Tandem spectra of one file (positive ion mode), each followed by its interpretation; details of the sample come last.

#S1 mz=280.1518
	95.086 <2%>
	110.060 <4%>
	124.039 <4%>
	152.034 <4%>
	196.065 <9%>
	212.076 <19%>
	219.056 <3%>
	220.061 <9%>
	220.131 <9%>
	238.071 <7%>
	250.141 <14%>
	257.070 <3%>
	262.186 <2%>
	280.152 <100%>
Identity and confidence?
Mass differences fit CH2O to 250.141, C2H4O2 to 220.131. Fragments with one fitting formula: 110.060 C6H8NO+, 95.086 C7H11+. No confident formula. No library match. Elutes at 515 s.

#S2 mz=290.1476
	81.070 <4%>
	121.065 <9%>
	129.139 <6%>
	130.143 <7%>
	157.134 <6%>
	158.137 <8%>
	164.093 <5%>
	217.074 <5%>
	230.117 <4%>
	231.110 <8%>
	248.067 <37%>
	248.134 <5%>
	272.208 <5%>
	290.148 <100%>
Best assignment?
Fragments with one fitting formula: 157.134 C8H17N2O+, 129.139 C7H17N2+, 121.065 C8H9O+, 81.070 C6H9+. No confident formula. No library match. Elutes at 519 s.

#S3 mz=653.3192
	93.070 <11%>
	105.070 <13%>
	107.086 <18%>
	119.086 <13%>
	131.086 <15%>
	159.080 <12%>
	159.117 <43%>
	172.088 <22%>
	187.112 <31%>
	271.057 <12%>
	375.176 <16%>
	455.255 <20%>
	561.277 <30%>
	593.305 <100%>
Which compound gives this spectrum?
Fragments with one fitting formula: 159.117 C12H15+, 159.080 C11H11O+, 131.086 C10H11+, 119.086 C9H11+, 107.086 C8H11+, 105.070 C8H9+, 93.070 C7H9+. No confident formula. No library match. Elutes at 515 s.

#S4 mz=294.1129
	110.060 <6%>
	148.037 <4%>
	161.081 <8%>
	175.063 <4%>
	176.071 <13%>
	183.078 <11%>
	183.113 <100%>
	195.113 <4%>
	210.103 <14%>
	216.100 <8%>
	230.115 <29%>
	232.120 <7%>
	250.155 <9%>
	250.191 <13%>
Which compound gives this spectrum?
Fragments with one fitting formula: 161.081 C7H13O4+, 110.060 C6H8NO+. No confident formula. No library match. Elutes at 502 s.

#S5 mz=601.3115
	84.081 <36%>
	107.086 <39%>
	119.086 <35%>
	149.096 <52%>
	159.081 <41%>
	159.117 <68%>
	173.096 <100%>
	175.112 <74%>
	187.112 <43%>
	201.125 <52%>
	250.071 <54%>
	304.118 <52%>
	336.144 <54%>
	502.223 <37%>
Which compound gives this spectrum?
Tentative composition C32H45N2O9+. Elutes at 512 s.
Peaks: 84.081 C5H10N+ | 107.086 C8H11+ | 119.086 C9H11+ | 149.096 C10H13O+ | 159.081 C11H11O+ | 159.117 C12H15+ | 173.096 C12H13O+ | 175.112 C12H15O+ | 187.112 C13H15O+ | 201.125 C9H17N2O3+ | 250.071 C12H12NO5+ | 304.118 C16H18NO5+ | 336.144 C17H22NO6+ | 502.223 C30H32NO6+

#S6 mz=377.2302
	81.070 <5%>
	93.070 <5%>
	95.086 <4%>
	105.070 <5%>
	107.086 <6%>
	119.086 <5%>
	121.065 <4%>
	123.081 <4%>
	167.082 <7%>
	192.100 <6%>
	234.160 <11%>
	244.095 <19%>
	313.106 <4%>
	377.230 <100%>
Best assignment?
Fragments with one fitting formula: 167.082 C8H11N2O2+, 123.081 C8H11O+, 121.065 C8H9O+, 119.086 C9H11+, 107.086 C8H11+, 105.070 C8H9+, 95.086 C7H11+, 93.070 C7H9+, 81.070 C6H9+. No confident formula. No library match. Elutes at 520 s.

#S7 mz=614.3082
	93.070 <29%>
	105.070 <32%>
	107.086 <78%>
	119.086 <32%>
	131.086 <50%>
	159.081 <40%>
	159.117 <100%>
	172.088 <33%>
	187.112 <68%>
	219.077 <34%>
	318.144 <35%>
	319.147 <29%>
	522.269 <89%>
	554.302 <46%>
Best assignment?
Fragments with one fitting formula: 159.117 C12H15+, 131.086 C10H11+, 119.086 C9H11+, 107.086 C8H11+, 105.070 C8H9+, 93.070 C7H9+. No confident formula. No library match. Elutes at 509 s.

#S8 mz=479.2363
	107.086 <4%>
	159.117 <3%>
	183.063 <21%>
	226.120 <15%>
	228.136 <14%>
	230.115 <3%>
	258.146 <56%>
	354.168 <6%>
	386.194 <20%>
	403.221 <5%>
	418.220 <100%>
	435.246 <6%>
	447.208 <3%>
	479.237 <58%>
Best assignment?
Tentative composition C22H36N2NaO8+. Elutes at 518 s.
Peaks: 183.063 C7H12NaO4+ | 226.120 C13H17NNaO+ | 228.136 C13H19NNaO+ | 258.146 C14H21NNaO2+ | 386.194 C20H29NNaO5+ | 403.221 C20H32N2NaO5+ | 418.220 C21H33NNaO6+ | 435.246 C21H36N2NaO6+ | 479.237 C22H36N2NaO8+ precursor

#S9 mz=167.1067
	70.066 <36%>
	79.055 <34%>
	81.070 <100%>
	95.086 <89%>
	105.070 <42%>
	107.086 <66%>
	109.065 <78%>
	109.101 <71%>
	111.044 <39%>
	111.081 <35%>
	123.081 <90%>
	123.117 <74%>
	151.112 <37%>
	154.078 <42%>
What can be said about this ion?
Mass differences fit CO2 to 123.117, C4H8 to 111.044, C2H4O2 to 107.086. Fragments with one fitting formula: 151.112 C10H15O+, 123.117 C9H15+, 123.081 C8H11O+, 111.081 C7H11O+, 111.044 C6H7O2+, 109.101 C8H13+, 109.065 C7H9O+, 107.086 C8H11+, 105.070 C8H9+, 95.086 C7H11+, 81.070 C6H9+. No confident formula. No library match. Elutes at 517 s.

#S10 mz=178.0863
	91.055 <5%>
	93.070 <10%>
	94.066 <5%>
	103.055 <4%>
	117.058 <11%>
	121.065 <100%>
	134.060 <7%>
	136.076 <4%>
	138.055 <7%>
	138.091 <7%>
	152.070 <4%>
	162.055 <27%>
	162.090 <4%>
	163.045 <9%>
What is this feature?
[M+H-H2O]+ of C10H13NO3; a weak lead is N-Acetyldopamine, CC(=O)NCCc1ccc(O)c(O)c1 or something close to it. Elutes at 518 s.
Peaks: 91.055 C7H7+ | 93.070 C7H9+ | 94.066 C6H8N+ | 117.058 C8H7N+• | 121.065 C8H9O+ | 134.060 C8H8NO+ | 136.076 C8H10NO+ | 138.055 C7H8NO2+ | 162.055 C9H8NO2+
Possible structures for C10H13NO3 [M+H-H2O]+ (probability): N-Acetyldopamine, CC(=O)NCCc1ccc(O)c(O)c1: 31% | 2-hydroxy-N-[2-(4-hydroxyphenyl)ethyl]acetamide, O=C(CO)NCCc1ccc(O)cc1 (in silico): 3% | not listed: 66%

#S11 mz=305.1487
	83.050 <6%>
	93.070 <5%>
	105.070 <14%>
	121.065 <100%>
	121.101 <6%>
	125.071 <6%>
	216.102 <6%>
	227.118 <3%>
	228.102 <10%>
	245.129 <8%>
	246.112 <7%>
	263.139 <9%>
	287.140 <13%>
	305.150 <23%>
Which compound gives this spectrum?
Likely formula C16H20N2O4 ([M+H]+, ion C16H21N2O4+). A better scan would help confirm this. Elutes at 516 s.
Peaks: 83.050 C5H7O+ | 93.070 C7H9+ | 105.070 C8H9+ | 121.065 C8H9O+ | 121.101 C9H13+ | 125.071 C6H9N2O+ | 216.102 C13H14NO2+ | 228.102 C14H14NO2+ | 245.129 C14H17N2O2+ | 246.112 C14H16NO3+ | 263.139 C14H19N2O3+ | 287.140 C16H19N2O3+ | 305.150 C16H21N2O4+ precursor

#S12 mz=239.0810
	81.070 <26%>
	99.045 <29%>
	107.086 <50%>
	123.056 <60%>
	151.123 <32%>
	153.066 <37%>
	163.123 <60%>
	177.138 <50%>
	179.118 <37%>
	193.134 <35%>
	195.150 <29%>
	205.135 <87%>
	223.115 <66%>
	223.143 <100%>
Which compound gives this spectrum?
Fragments with one fitting formula: 123.056 C6H7N2O+, 107.086 C8H11+, 99.045 C5H7O2+, 81.070 C6H9+. No confident formula. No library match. Elutes at 511 s.

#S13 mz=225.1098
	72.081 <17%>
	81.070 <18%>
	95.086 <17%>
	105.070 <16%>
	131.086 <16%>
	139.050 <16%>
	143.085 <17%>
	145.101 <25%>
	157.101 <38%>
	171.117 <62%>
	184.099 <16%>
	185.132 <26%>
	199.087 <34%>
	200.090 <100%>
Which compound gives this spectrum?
Fragments with one fitting formula: 95.086 C7H11+, 81.070 C6H9+. No confident formula. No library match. Elutes at 517 s.

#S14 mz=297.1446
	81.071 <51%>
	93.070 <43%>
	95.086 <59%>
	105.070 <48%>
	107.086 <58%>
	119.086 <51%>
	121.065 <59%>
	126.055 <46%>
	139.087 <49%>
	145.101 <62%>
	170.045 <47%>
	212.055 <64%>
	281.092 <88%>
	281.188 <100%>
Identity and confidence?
Tentative composition C14H21N2O5+. This spectrum alone may not be enough to confirm it. Elutes at 518 s.
Peaks: 81.071 C6H9+ | 93.070 C7H9+ | 95.086 C7H11+ | 105.070 C8H9+ | 107.086 C8H11+ | 119.086 C9H11+ | 121.065 C8H9O+ | 126.055 C6H8NO2+ | 139.087 C7H11N2O+ | 145.101 C11H13+ | 170.045 C7H8NO4+ | 212.055 C9H10NO5+

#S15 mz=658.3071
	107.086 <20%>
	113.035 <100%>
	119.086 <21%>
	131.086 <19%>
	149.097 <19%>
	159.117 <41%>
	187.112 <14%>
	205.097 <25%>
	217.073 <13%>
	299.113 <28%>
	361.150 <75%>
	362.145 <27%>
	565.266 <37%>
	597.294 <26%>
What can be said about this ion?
Fragments with one fitting formula: 159.117 C12H15+, 149.097 C10H13O+, 131.086 C10H11+, 119.086 C9H11+, 113.035 C4H5N2O2+, 107.086 C8H11+. No confident formula. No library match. Elutes at 504 s.

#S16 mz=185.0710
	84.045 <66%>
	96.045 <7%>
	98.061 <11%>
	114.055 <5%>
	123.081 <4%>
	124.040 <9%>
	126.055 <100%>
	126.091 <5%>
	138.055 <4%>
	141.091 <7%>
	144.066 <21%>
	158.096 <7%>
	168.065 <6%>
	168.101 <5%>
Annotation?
Fragments with one fitting formula: 96.045 C5H6NO+, 84.045 C4H6NO+. No confident formula. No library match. Elutes at 502 s.

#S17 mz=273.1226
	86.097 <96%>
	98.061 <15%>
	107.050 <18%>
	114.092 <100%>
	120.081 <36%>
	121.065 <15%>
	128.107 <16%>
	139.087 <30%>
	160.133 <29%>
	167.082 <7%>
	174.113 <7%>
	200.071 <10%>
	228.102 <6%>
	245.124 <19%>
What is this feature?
Tentative formulas, best first: C15H17N2O3+ 0.88. Top candidate: [M+H]+ of C15H16N2O3. Under C15H17N2O3+: assigned ions: 228.102 C14H14NO2+, 200.071 C12H10NO2+, 167.082 C8H11N2O2+, 139.087 C7H11N2O+, 121.065 C8H9O+, 120.081 C8H10N+, 114.092 C6H12NO+, 107.050 C7H7O+, 98.061 C5H8NO+, 86.097 C5H12N+. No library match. Elutes at 508 s.

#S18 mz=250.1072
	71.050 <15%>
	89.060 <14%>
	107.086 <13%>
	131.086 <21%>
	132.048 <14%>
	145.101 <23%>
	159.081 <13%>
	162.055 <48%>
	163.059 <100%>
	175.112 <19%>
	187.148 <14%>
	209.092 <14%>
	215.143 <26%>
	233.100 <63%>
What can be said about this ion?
Tentative composition C13H16NO4+. This spectrum alone may not be enough to confirm it. Some main peaks are unassigned, so the spectrum may be mixed. Elutes at 511 s.

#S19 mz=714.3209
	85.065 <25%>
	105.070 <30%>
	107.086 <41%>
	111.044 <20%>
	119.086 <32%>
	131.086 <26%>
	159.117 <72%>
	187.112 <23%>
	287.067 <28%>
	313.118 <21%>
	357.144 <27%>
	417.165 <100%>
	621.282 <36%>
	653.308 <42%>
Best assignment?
Fragments with one fitting formula: 159.117 C12H15+, 131.086 C10H11+, 119.086 C9H11+, 111.044 C6H7O2+, 107.086 C8H11+, 105.070 C8H9+. No confident formula. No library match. Elutes at 520 s.

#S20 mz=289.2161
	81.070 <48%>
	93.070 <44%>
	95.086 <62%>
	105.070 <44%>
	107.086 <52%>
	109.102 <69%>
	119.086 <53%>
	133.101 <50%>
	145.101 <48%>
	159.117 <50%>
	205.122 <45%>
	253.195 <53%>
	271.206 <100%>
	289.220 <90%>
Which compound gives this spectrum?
Mass differences fit H2O to 271.206, 2 H2O to 253.195. Fragments with one fitting formula: 159.117 C12H15+, 145.101 C11H13+, 133.101 C10H13+, 119.086 C9H11+, 109.102 C8H13+, 107.086 C8H11+, 105.070 C8H9+, 95.086 C7H11+, 93.070 C7H9+, 81.070 C6H9+. No confident formula. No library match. Elutes at 517 s.

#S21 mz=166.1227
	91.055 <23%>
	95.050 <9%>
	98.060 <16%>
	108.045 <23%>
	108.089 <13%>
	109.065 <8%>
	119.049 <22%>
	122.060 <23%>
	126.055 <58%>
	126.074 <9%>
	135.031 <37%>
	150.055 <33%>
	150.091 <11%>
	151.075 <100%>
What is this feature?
Tentative composition C10H16NO+. Some main peaks are unassigned, so the spectrum may be mixed. Elutes at 514 s.

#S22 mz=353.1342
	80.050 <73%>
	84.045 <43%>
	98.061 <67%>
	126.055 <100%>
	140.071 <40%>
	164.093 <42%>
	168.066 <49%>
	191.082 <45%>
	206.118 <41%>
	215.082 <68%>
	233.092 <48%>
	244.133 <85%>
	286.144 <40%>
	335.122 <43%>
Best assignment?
Tentative composition C16H21N2O7+. Elutes at 508 s.
Peaks: 80.050 C5H6N+ | 84.045 C4H6NO+ | 98.061 C5H8NO+ | 126.055 C6H8NO2+ | 140.071 C7H10NO2+ | 164.093 C6H14NO4+ | 168.066 C8H10NO3+ | 191.082 C10H11N2O2+ | 206.118 C12H16NO2+ | 215.082 C12H11N2O2+ | 233.092 C12H13N2O3+ | 244.133 C15H18NO2+

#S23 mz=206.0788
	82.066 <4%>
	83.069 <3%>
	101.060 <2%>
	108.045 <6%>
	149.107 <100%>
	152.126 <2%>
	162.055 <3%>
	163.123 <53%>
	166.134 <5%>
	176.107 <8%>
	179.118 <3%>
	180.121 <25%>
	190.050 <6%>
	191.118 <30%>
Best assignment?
Tentative composition C9H13NNaO3+. Another ion of the same compound would help confirm this. Some main peaks are unassigned, so the spectrum may be mixed. Elutes at 508 s.

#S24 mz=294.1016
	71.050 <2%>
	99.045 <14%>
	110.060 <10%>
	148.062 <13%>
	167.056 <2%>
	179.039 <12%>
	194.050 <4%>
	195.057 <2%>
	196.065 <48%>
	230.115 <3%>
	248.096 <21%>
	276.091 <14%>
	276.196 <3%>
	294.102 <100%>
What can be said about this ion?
Mass differences fit H2O to 276.091, CH2O2 to 248.096. Fragments with one fitting formula: 148.062 C6H6N5+, 110.060 C6H8NO+, 99.045 C5H7O2+. Tentative formulas, best first: C12H16N5O2S+ 0.19. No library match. Elutes at 509 s.

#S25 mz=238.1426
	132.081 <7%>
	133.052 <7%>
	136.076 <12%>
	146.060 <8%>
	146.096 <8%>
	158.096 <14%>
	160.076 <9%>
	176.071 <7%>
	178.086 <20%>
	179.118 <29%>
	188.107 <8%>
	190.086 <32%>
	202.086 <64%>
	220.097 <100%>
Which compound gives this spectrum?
Fragments with one fitting formula: 136.076 C8H10NO+, 132.081 C9H10N+. No confident formula. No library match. Elutes at 513 s.

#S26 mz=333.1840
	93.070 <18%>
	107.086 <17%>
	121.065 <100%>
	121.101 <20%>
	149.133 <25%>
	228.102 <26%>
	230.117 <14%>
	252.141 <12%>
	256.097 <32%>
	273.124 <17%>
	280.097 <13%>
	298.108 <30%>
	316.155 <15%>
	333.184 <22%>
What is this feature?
Likely formula C15H28N2O4S ([M+H]+, ion C15H29N2O4S+). A better scan would help confirm this. Elutes at 507 s.
Peaks: 93.070 C7H9+ | 107.086 C8H11+ | 121.065 C8H9O+ | 121.101 C9H13+ | 149.133 C11H17+ | 252.141 C14H22NOS+ | 333.184 C15H29N2O4S+ precursor

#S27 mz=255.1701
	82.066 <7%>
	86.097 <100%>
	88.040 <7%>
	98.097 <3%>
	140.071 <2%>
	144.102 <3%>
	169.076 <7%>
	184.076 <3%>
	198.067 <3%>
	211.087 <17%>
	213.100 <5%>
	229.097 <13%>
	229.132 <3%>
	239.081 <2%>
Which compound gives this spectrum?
Fragments with one fitting formula: 88.040 C3H6NO2+, 86.097 C5H12N+, 82.066 C5H8N+. Tentative formulas, best first: C13H23N2O3+ 0.36. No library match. Elutes at 514 s.

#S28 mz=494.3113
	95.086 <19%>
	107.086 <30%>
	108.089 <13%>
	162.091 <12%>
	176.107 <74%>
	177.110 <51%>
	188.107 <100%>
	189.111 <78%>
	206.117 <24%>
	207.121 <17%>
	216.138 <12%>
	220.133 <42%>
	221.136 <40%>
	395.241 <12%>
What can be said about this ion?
Fragments with one fitting formula: 107.086 C8H11+, 95.086 C7H11+. No confident formula. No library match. Elutes at 506 s.

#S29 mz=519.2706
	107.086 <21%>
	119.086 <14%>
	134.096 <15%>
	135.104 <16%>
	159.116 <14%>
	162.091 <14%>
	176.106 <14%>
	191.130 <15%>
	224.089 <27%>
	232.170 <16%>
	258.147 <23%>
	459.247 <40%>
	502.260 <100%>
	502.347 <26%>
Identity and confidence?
Fragments with one fitting formula: 134.096 C9H12N+, 119.086 C9H11+, 107.086 C8H11+. No confident formula. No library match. Elutes at 519 s.

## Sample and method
Species: Streptomyces sp. 11-1-2
Instrument: Q Exactive
Strain: 11-1-2
Genotype: wild type
Material: agar culture ethyl acetate extract
Medium: yeast extract-malt extract-starch agar
Time: 14 days
Project: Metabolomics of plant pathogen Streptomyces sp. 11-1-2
